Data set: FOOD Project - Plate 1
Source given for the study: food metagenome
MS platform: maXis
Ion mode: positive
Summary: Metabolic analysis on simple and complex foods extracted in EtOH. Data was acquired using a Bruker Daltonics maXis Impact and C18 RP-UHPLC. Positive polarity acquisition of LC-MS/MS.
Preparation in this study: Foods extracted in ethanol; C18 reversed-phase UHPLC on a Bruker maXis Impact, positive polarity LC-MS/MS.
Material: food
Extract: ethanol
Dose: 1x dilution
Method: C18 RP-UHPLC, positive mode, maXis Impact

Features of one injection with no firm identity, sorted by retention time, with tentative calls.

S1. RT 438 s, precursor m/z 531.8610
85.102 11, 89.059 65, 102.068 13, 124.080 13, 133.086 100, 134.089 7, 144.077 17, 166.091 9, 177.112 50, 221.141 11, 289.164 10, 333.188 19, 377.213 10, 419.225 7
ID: Small ions: 133.086 C6H13O3+, 89.059 C4H9O2+, 85.102 C6H13+. Commonly read as 133.086 (polyethylene glycol unit), 89.059 (polyethylene glycol unit), though other structures fit.

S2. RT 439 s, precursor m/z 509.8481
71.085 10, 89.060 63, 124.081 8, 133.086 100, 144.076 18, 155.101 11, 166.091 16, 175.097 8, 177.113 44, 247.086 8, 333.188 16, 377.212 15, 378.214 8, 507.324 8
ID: Small ions: 133.086 C6H13O3+, 89.060 C4H9O2+, 71.085 C5H11+. Commonly read as 133.086 (polyethylene glycol unit), 89.060 (polyethylene glycol unit), though other structures fit.

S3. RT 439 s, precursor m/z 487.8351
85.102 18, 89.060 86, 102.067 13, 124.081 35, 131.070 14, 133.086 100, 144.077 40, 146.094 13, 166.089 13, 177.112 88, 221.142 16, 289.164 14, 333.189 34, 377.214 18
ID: Small ions: 133.086 C6H13O3+, 89.060 C4H9O2+. Commonly read as 133.086 (polyethylene glycol unit), 89.060 (polyethylene glycol unit), though other structures fit.

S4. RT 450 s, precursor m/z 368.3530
97.102 4, 309.279 100 C20H37O2+ (C3H9N lost), 310.284 19, 311.287 4, 368.355 12 precursor
ID: A weak lead: FA 18:1 ester of choline, C23H46NO2, [M]+.

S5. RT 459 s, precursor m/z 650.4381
184.073 100 C5H15NO4P+, 185.077 3, 264.271 14, 265.275 4, 282.282 5, 369.298 4, 647.523 29, 648.526 14, 650.447 9 precursor
ID: Probably PC 25:1;O, C33H64NO9P, as [M+H]+.

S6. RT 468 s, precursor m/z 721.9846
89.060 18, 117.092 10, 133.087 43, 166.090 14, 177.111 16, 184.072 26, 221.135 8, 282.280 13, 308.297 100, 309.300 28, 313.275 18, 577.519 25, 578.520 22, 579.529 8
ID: Small ions: 133.087 C6H13O3+, 89.060 C4H9O2+. Commonly read as 133.087 (polyethylene glycol unit), 89.060 (polyethylene glycol unit), though other structures fit.

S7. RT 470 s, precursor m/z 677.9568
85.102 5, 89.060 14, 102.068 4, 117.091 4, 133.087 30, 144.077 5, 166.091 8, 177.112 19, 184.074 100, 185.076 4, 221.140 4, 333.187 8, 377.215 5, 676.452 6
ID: Small ions: 133.087 C6H13O3+, 89.060 C4H9O2+. Commonly read as 133.087 (polyethylene glycol unit), though other structures fit.

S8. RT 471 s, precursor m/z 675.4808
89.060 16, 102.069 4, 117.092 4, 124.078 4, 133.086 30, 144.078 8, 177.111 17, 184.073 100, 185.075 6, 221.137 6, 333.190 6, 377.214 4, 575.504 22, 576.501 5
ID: Small ions: 133.086 C6H13O3+, 89.060 C4H9O2+. Commonly read as 133.086 (polyethylene glycol unit), 89.060 (polyethylene glycol unit), though other structures fit.

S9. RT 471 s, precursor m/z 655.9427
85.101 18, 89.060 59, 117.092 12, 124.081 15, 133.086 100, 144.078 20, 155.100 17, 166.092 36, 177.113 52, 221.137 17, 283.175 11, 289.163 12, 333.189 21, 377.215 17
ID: Small ions: 133.086 C6H13O3+, 117.092 C6H13O2+, 89.060 C4H9O2+, 85.101 C6H13+. Commonly read as 133.086 (polyethylene glycol unit), 89.060 (polyethylene glycol unit), though other structures fit.

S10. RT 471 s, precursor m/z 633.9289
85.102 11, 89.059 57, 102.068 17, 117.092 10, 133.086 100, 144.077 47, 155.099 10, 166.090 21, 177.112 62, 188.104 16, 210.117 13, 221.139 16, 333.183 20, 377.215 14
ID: Small ions: 117.092 C6H13O2+, 89.059 C4H9O2+. Commonly read as 89.059 (polyethylene glycol unit), though other structures fit.

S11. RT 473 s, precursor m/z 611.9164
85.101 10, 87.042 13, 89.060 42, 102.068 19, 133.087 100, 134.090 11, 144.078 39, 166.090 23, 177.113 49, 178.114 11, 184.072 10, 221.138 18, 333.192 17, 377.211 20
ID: Small ions: 133.087 C6H13O3+, 89.060 C4H9O2+, 85.101 C6H13+. Commonly read as 133.087 (polyethylene glycol unit), 89.060 (polyethylene glycol unit), though other structures fit.

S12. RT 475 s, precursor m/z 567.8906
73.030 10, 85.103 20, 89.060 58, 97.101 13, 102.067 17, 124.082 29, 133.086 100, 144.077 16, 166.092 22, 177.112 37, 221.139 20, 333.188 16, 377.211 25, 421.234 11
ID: Small ions: 144.077 C5H10N3O2+, 133.086 C6H13O3+, 97.101 C7H13+, 89.060 C4H9O2+. Commonly read as 133.086 (polyethylene glycol unit), 89.060 (polyethylene glycol unit), though other structures fit.

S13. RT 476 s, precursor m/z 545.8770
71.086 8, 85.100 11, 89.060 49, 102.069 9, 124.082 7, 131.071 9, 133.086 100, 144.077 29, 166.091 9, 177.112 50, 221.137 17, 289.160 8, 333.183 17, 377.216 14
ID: Small ions: 131.071 C6H11O3+, 89.060 C4H9O2+. Commonly read as 89.060 (polyethylene glycol unit), though other structures fit.

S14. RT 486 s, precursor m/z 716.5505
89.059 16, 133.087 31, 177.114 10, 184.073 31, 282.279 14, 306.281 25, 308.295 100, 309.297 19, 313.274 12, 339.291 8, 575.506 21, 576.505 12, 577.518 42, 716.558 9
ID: Small ions: 89.059 C4H9O2+. Commonly read as 89.059 (polyethylene glycol unit), though other structures fit.

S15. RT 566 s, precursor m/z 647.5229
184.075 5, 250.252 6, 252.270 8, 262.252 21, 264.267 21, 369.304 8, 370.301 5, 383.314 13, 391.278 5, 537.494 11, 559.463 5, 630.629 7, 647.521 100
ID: Composition C38H72NaO6+; not identified further. A better scan would help confirm this.
